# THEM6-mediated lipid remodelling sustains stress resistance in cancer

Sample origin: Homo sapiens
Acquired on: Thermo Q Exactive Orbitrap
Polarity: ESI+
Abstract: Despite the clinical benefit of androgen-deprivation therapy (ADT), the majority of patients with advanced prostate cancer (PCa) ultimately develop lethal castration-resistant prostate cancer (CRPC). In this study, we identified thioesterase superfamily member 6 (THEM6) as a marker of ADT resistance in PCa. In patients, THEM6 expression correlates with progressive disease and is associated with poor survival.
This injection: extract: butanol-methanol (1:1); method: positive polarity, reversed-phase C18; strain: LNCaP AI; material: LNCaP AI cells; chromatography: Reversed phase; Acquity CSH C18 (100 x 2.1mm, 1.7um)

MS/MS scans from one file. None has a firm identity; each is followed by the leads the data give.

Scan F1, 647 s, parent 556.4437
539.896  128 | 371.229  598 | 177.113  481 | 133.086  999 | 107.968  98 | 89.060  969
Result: [M+NH4]+ of C28H58O9; probably Octaethylene glycol monododecyl ether, CCCCCCCCCCCCOCCOCCOCCOCCOCCOCCOCCOCCO or a near isomer. (p = 0.75).
Ranked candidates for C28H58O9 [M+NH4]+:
- Octaethylene glycol monododecyl ether, CCCCCCCCCCCCOCCOCCOCCOCCOCCOCCOCCOCCO, p=75%
- not listed, p=25%
Assigned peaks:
- m/z 371.229 C16H35O9+
- m/z 177.113 C8H17O4+
- m/z 133.086 C6H13O3+
- m/z 89.060 C4H9O2+

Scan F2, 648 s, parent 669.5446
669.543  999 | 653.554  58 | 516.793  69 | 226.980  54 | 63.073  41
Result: Likely inorganic or metal-containing ion. (p = 0.65)

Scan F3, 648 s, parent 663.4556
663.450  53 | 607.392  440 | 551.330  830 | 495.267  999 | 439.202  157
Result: [M+H]+ of C42H63O4P, probably Tris(2,4-di-tert-butylphenyl)phosphate, CC(C)(C)c1ccc(OP(=O)(Oc2ccc(C(C)(C)C)cc2C(C)(C)C)Oc2ccc(C(C)(C)C)cc2C(C)(C)C)c(C(C)(C)C)c1. (p = 0.80).
Ranked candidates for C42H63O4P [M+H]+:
- Tris(2,4-di-tert-butylphenyl)phosphate, CC(C)(C)c1ccc(OP(=O)(Oc2ccc(C(C)(C)C)cc2C(C)(C)C)Oc2ccc(C(C)(C)C)cc2C(C)(C)C)c(C(C)(C)C)c1, p=80%
- tris(3,5-ditert-butylphenyl) phosphate, CC(C)(C)c1cc(OP(=O)(Oc2cc(C(C)(C)C)cc(C(C)(C)C)c2)Oc2cc(C(C)(C)C)cc(C(C)(C)C)c2)cc(C(C)(C)C)c1, p=4%
- not listed, p=16%
Assigned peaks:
- m/z 663.450 C42H64O4P+ (precursor)
- m/z 607.392 C38H56O4P+
- m/z 551.330 C34H48O4P+
- m/z 495.267 C30H40O4P+
- m/z 439.202 C26H32O4P+

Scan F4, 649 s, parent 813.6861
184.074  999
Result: Ion C47H94N2O6P+, likely [M+H]+ of C47H93N2O6P; structure open. A better scan would help confirm this. (p = 0.91).
Assigned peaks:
- m/z 184.074 C5H15NO4P+

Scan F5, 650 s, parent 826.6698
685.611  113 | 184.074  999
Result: Ion C48H93NO7P+, likely [M+H]+ of C48H92NO7P; structure open. (p = 0.79).
Assigned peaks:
- m/z 685.611 C45H81O4+
- m/z 184.074 C5H15NO4P+

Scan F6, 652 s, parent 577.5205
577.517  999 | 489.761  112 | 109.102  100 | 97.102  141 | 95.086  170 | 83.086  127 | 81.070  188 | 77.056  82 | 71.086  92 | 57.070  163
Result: Best ion formula, uncertain: C37H69O4+.
Assigned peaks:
- m/z 577.517 C37H69O4+ (precursor)
- m/z 109.102 C8H13+
- m/z 97.102 C7H13+
- m/z 95.086 C7H11+
- m/z 83.086 C6H11+
- m/z 81.070 C6H9+
- m/z 71.086 C5H11+
- m/z 57.070 C4H9+

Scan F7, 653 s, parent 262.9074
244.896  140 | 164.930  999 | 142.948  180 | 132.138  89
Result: Likely inorganic or metal-containing ion. (p = 0.80)

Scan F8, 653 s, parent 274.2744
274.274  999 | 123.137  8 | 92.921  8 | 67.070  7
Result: Best ion formula, uncertain: C16H36NO2+.

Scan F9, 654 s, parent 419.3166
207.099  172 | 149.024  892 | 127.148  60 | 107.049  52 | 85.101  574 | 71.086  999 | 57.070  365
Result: Ranked ion formulas (unconfirmed): C26H43O4+ (score 0.87, explains 74%). Assuming C26H43O4+: peaks explained: 149.024 C8H5O3+, 127.148 C9H19+, 107.049 C7H7O+, 85.101 C6H13+, 71.086 C5H11+, 57.070 C4H9+.

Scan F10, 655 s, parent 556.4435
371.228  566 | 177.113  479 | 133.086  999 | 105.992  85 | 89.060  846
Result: [M+NH4]+ of C28H58O9; probably Octaethylene glycol monododecyl ether, CCCCCCCCCCCCOCCOCCOCCOCCOCCOCCOCCOCCO or a near isomer. (p = 0.75).
Ranked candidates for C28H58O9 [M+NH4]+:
- Octaethylene glycol monododecyl ether, CCCCCCCCCCCCOCCOCCOCCOCCOCCOCCOCCOCCO, p=75%
- not listed, p=25%
Assigned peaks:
- m/z 371.228 C16H35O9+
- m/z 177.113 C8H17O4+
- m/z 133.086 C6H13O3+
- m/z 89.060 C4H9O2+

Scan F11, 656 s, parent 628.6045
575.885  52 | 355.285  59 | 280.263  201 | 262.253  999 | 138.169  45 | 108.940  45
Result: A weak lead: Cer 42:3;O2, C42H79NO3, [M+H-H2O]+. A better scan would help confirm this. (p = 0.64).
Assigned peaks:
- m/z 280.263 C18H34NO+
- m/z 262.253 C18H32N+

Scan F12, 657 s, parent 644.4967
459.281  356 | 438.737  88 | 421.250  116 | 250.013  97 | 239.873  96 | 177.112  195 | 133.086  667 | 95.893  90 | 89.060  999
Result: Ion C32H70NO11+, likely [M+NH4]+ of C32H66O11; structure open. Class: Organooxygen compounds. (p = 0.87).
Ranked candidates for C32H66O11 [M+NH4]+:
- CCCCCCCCCCCCOCCOCCOCCOCCOCCOCCOCCOCCOCCOCCO, p=37%
- CC(C)CC(C)CC(CC(C)C)OCCOCCOCCOCCOCCOCCOCCOCCOCCOCCO, p=6%
- CCCCCCCCCCC(C)OCCOCCOCCOCCOCCOCCOCCOCCOCCOCCO (in silico), p=4%
- not listed, p=53%
Assigned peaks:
- m/z 459.281 C20H43O11+
- m/z 177.112 C8H17O4+
- m/z 133.086 C6H13O3+
- m/z 89.060 C4H9O2+

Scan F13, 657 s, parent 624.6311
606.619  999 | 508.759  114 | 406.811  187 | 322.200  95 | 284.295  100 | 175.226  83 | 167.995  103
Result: Precursor loses H2O to 606.619. Ranked ion formulas (unconfirmed): C40H82NO3+ (score 0.82, explains 44%). If right, neutral C40H81NO3, [M+H]+. Assuming C40H82NO3+: assigned ions: 606.619 C40H80NO2+, 284.295 C18H38NO+.

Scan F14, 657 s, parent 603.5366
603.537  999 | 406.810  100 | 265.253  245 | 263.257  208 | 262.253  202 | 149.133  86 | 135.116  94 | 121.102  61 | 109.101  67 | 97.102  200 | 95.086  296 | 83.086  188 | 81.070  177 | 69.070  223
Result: Ion C39H71O4+, likely [M+H-H2O]+ of C39H72O5; structure open. A better scan would help confirm this. (p = 0.93).
Assigned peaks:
- m/z 603.537 C39H71O4+ (precursor)
- m/z 265.253 C18H33O+
- m/z 149.133 C11H17+
- m/z 135.116 C10H15+
- m/z 121.102 C9H13+
- m/z 109.101 C8H13+
- m/z 97.102 C7H13+
- m/z 95.086 C7H11+
- m/z 83.086 C6H11+
- m/z 81.070 C6H9+
- m/z 69.070 C5H9+

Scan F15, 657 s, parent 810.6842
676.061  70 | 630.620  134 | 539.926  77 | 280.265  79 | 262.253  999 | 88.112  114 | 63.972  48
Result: Probably HexCer 42:2;O2, C48H91NO8, as [M+H]+. (p = 0.73).
Assigned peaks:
- m/z 630.620 C42H80NO2+
- m/z 280.265 C18H34NO+
- m/z 262.253 C18H32N+
- m/z 88.112 C5H14N+
